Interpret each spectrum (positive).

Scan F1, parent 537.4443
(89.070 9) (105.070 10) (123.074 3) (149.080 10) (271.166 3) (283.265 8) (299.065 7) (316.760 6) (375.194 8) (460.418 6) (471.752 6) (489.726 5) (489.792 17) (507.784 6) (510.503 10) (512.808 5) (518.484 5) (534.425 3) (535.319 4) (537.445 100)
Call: Low-mass fragments fit 105.070 C8H9+, 89.070 C3H9N2O+. Elutes at 585 s.

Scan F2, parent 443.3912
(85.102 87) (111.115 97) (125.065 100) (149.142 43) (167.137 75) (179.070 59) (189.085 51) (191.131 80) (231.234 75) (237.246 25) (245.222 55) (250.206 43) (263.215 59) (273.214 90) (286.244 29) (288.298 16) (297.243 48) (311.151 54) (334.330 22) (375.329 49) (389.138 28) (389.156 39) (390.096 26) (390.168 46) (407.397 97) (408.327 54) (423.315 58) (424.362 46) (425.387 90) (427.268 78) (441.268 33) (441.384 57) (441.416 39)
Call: Losses from the precursor: C5H8 to 375.329. Ion formula probably C30H51O2+. This scan alone may not settle the call. Much of the strong signal is not assigned to this ion. Elutes at 541 s.

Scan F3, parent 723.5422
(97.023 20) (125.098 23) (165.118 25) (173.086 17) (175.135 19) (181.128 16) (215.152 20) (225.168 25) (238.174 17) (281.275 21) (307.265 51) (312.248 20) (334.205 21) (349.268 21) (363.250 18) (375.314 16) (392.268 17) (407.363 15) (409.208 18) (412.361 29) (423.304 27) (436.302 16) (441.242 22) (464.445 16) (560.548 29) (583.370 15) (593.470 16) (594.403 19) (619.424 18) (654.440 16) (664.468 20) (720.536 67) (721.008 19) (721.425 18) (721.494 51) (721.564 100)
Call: Losses from the precursor: C3H9N to 664.468. Low-mass fragments fit 125.098 C8H13O+. Elutes at 559 s.

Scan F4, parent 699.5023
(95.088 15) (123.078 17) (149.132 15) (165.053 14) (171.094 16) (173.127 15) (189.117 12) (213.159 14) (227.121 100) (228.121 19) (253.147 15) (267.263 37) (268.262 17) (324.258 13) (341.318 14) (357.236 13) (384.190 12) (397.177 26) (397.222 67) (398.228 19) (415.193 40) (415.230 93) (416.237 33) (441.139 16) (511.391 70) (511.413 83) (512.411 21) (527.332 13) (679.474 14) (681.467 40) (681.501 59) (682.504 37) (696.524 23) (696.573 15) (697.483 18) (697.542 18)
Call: Unassigned. Elutes at 514 s.

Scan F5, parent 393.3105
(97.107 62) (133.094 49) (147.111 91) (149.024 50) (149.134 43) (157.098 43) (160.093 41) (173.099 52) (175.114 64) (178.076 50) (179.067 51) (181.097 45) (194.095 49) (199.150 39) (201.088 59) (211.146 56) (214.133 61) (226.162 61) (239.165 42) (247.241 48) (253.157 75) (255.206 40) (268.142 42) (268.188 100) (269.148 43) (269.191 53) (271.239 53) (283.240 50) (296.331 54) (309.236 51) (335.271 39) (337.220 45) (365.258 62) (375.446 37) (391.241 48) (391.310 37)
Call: Low-mass fragments fit 149.134 C11H17+, 147.111 C6H15N2O2+. Elutes at 540 s.

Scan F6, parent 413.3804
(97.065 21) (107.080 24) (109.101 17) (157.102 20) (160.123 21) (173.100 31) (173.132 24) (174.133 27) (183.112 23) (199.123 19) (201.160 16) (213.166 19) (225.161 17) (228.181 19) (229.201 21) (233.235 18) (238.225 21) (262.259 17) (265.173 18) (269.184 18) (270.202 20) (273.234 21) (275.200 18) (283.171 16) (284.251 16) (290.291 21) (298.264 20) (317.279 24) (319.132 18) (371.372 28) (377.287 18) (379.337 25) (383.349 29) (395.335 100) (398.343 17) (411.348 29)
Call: Losses from the precursor: C2H2O to 371.372. Ion formula probably C29H49O+. This scan alone may not settle the call. Much of the strong signal is not assigned to this ion. Elutes at 510 s.

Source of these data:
Organism: Homo sapiens
Instrument: maXis
Sample metadata: method: reverse phase C18, positive ESI, maXis II; extract: 80% methanol; clinical group: deceased; treatment: decomposition of donor body outdoors; material: skin swab
Data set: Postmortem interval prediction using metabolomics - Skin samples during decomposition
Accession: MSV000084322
